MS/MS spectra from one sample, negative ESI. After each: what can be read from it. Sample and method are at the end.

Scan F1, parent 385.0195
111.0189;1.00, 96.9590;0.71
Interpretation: Fragments with one fitting formula: 111.0189 C4H3N2O2-. Formula candidates: C10H13N2O12S- (score 0.10, explains 71%). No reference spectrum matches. CE 50.

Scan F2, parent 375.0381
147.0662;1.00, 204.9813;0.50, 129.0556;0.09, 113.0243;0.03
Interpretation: Formula candidates: C13H10F3N4O4S- (score 0.22, explains 95%). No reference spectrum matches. CE 20.

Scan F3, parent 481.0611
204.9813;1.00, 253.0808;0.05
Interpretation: Likely inorganic or metal-containing ion. A better scan would help confirm this. (p = 0.78). CE 15.

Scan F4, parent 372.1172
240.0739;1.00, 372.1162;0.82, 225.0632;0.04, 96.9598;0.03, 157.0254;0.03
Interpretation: Losses from the precursor: C5H8O4 to 240.0739. Formula: undetermined. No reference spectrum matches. CE 15.

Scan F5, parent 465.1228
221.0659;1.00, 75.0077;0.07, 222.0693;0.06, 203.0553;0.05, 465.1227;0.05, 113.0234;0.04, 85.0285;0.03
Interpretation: Fragments with one fitting formula: 75.0077 C2H3O3-. Formula candidates: C25H21O9- (score 0.14, explains 91%). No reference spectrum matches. CE 30.

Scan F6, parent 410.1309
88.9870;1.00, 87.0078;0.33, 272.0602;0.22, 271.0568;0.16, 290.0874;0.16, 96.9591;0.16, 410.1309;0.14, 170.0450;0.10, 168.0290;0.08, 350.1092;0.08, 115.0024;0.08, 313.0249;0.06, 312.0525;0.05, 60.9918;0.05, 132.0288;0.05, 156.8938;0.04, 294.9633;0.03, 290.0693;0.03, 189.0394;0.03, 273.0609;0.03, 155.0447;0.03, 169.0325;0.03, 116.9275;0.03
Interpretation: Fragments with one fitting formula: 115.0024 C4H3O4-, 87.0078 C3H3O3-. Formula candidates: C19H24NO7S- (score 0.21, explains 81%). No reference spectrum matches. CE 25.

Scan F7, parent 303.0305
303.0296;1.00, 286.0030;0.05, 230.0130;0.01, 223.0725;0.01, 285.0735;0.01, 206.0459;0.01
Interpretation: Losses from the precursor: NH3 to 286.0030, SO3 to 223.0725. Formula candidates: C10H11N2O7S- (score 0.63, explains 86%). The first would be C10H12N2O7S as [M-H]-. Assuming C10H11N2O7S-: fragment formulas: 286.0030 C10H8NO7S-, 230.0130 C8H8NO5S-, 223.0725 C10H11N2O4-, 206.0459 C10H8NO4-. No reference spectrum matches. CE 10.

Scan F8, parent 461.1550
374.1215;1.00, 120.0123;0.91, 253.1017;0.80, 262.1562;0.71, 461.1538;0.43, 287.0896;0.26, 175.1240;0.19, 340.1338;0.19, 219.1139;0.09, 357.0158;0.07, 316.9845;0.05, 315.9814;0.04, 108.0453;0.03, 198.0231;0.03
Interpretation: Formula candidates: C26H25N2O4S- (score 0.11, explains 89%). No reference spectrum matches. CE 30.

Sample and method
Source given for the study: Homo sapiens
Study: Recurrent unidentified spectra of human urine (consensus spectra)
